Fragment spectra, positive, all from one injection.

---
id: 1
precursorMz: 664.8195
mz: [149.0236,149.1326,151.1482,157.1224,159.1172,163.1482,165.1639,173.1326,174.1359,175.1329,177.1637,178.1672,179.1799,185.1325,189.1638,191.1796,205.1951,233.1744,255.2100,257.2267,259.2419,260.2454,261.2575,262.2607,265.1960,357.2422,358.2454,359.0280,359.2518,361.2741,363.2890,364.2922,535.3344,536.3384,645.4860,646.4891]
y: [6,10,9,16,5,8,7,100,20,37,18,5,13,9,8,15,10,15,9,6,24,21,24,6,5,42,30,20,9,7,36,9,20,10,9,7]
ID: Small ions: 165.1639 C12H21+, 151.1482 C11H19+, 149.1326 C11H17+. Observed at 3279 s.

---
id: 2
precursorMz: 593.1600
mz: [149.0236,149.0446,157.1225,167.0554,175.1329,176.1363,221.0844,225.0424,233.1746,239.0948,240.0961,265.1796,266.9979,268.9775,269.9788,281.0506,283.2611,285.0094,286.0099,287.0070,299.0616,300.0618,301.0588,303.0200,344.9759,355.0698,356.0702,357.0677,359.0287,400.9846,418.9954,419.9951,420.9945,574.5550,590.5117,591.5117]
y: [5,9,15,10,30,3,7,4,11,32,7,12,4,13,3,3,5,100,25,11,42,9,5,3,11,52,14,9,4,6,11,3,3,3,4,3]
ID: Reads as siloxane background ion. Estimated probability 0.95. Observed at 3280 s.

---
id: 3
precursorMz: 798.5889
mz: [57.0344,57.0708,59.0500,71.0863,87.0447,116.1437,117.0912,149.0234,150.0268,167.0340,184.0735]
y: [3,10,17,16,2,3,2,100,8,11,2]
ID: Small ions: 71.0863 C5H11+, 59.0500 C3H7O+. Observed at 3284 s.

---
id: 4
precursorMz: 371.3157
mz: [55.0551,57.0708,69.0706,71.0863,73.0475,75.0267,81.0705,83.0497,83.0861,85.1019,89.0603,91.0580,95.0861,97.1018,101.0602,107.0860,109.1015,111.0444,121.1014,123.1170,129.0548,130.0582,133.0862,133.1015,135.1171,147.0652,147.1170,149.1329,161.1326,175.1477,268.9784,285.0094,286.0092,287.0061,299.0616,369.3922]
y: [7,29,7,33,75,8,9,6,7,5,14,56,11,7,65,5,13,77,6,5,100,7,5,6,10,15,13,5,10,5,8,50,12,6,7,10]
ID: Small ions: 161.1326 C12H17+, 149.1329 C11H17+, 147.1170 C11H15+, 135.1171 C10H15+, 129.0548 C6H9O3+, 123.1170 C9H15+, 121.1014 C9H13+, 111.0444 C6H7O2+, 109.1015 C8H13+, 101.0602 C5H9O2+, 97.1018 C7H13+, 95.0861 C7H11+, 89.0603 C4H9O2+, 83.0861 C6H11+, 83.0497 C5H7O+, 81.0705 C6H9+, 71.0863 C5H11+, 69.0706 C5H9+, 55.0551 C4H7+. Observed at 3308 s.

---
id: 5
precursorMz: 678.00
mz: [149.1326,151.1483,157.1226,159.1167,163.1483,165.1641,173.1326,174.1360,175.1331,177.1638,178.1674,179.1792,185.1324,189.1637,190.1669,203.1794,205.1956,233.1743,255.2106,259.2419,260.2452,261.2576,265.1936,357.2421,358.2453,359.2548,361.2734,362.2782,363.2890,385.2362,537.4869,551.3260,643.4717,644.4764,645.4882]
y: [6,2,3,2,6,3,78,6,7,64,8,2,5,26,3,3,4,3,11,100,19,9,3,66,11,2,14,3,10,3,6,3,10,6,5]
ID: Small ions: 173.1326 C13H17+, 163.1483 C12H19+, 149.1326 C11H17+. Observed at 3309 s.

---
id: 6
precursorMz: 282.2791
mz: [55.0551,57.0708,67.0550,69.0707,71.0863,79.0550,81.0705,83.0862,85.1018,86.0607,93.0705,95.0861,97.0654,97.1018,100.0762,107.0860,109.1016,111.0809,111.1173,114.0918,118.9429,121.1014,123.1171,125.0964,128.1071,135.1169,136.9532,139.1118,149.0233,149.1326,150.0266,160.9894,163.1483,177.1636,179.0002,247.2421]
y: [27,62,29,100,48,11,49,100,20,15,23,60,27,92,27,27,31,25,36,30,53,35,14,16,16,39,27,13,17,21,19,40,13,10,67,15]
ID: Small ions: 128.1071 C7H14NO+, 125.0964 C8H13O+, 123.1171 C9H15+, 114.0918 C6H12NO+, 111.1173 C8H15+, 111.0809 C7H11O+, 109.1016 C8H13+, 100.0762 C5H10NO+, 97.1018 C7H13+, 97.0654 C6H9O+, 95.0861 C7H11+, 86.0607 C4H8NO+, 85.1018 C6H13+, 83.0862 C6H11+, 81.0705 C6H9+, 79.0550 C6H7+, 71.0863 C5H11+, 69.0707 C5H9+, 67.0550 C5H7+. Observed at 3309 s.

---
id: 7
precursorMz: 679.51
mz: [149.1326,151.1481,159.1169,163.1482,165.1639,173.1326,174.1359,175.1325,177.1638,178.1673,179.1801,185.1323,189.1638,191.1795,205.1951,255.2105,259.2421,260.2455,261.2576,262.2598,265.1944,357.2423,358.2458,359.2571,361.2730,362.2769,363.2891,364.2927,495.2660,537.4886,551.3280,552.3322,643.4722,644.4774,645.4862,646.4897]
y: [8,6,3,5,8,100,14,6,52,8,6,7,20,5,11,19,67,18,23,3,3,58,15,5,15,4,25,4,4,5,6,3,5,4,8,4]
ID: Small ions: 173.1326 C13H17+, 149.1326 C11H17+. Observed at 3310 s.

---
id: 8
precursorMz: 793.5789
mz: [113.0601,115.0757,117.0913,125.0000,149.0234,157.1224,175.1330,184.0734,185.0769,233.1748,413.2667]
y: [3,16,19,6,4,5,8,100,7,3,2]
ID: Small ions: 117.0913 C6H13O2+, 115.0757 C6H11O2+. Observed at 3311 s.

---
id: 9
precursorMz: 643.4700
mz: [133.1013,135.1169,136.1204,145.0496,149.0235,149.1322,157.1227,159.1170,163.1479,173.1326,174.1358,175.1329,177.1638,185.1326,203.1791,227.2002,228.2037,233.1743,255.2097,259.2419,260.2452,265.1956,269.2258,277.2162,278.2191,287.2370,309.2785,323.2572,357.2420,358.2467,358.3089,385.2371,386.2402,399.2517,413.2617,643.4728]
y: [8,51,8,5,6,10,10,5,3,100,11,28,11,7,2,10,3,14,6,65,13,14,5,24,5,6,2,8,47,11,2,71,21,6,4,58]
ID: Small ions: 157.1227 C9H17O2+, 135.1169 C10H15+. Observed at 3313 s.

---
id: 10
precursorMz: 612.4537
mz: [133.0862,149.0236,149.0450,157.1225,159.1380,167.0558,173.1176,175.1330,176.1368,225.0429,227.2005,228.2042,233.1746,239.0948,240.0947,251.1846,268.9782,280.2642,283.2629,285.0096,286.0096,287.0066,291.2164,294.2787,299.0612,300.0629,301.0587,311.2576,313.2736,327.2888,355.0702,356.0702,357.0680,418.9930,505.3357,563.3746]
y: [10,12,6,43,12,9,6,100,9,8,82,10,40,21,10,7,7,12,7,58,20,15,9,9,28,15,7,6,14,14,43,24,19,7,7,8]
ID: Small ions: 149.0450 C5H9O5+. Observed at 3317 s.

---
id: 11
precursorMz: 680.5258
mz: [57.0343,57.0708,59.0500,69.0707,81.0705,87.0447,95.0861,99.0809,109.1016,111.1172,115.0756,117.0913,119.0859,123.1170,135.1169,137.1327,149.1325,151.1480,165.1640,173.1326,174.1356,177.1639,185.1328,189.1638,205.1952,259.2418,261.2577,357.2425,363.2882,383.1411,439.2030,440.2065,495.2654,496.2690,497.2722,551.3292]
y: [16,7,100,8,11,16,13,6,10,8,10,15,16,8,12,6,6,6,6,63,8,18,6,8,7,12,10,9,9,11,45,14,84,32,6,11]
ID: Small ions: 165.1640 C12H21+, 137.1327 C10H17+, 135.1169 C10H15+, 123.1170 C9H15+, 119.0859 C9H11+, 117.0913 C6H13O2+, 115.0756 C6H11O2+, 111.1172 C8H15+, 109.1016 C8H13+, 99.0809 C6H11O+, 95.0861 C7H11+, 87.0447 C4H7O2+, 81.0705 C6H9+, 69.0707 C5H9+, 59.0500 C3H7O+, 57.0343 C3H5O+. Observed at 3318 s.

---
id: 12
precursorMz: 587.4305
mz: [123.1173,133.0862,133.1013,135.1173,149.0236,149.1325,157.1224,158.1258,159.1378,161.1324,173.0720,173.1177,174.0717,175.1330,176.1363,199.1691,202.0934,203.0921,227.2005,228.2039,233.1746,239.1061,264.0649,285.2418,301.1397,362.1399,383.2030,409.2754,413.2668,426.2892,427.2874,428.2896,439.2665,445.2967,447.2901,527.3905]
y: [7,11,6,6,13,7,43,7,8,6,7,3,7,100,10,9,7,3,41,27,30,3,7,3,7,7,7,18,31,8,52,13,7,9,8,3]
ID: Small ions: 135.1173 C10H15+, 123.1173 C9H15+. Observed at 3321 s.

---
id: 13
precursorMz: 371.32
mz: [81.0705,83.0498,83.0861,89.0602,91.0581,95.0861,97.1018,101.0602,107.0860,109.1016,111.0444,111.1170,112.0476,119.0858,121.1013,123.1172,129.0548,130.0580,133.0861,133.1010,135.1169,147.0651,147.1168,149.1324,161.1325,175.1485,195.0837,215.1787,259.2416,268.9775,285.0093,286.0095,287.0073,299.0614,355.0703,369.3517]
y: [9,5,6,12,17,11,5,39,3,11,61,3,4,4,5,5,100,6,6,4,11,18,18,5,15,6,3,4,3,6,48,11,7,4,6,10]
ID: Small ions: 135.1169 C10H15+, 129.0548 C6H9O3+, 111.0444 C6H7O2+, 109.1016 C8H13+, 101.0602 C5H9O2+, 97.1018 C7H13+, 95.0861 C7H11+, 89.0602 C4H9O2+, 83.0861 C6H11+, 81.0705 C6H9+. Observed at 3330 s.

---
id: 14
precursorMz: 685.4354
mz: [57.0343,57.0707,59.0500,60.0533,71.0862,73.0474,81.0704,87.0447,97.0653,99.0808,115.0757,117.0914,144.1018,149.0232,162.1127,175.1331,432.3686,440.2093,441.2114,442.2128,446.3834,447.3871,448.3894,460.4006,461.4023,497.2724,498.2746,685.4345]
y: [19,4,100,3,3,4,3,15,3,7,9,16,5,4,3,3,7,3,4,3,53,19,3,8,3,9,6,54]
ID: Small ions: 117.0914 C6H13O2+, 115.0757 C6H11O2+, 99.0808 C6H11O+, 87.0447 C4H7O2+, 59.0500 C3H7O+, 57.0343 C3H5O+. Observed at 3355 s.

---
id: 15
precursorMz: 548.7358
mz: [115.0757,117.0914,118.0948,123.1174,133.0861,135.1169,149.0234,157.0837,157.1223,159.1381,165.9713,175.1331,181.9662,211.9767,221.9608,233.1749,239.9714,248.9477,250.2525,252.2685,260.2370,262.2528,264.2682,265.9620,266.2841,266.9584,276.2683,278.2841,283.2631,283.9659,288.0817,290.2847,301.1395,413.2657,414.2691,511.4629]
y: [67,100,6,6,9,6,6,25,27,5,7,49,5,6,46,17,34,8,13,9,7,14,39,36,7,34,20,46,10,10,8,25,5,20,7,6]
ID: Small ions: 135.1169 C10H15+, 123.1174 C9H15+, 117.0914 C6H13O2+, 115.0757 C6H11O2+. Observed at 3364 s.

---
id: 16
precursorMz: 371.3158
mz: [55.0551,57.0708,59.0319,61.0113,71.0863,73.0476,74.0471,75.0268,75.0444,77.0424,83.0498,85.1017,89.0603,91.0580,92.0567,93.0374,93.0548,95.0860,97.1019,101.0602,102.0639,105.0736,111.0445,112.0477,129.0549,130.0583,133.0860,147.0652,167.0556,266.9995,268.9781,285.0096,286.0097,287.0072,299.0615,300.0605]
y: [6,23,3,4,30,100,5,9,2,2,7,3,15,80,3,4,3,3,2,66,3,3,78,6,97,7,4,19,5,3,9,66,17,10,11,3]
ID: Small ions: 129.0549 C6H9O3+, 111.0445 C6H7O2+, 101.0602 C5H9O2+, 89.0603 C4H9O2+, 83.0498 C5H7O+, 71.0863 C5H11+. Observed at 3373 s.

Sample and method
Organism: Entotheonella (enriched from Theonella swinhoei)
MS platform: Q Exactive
Preparation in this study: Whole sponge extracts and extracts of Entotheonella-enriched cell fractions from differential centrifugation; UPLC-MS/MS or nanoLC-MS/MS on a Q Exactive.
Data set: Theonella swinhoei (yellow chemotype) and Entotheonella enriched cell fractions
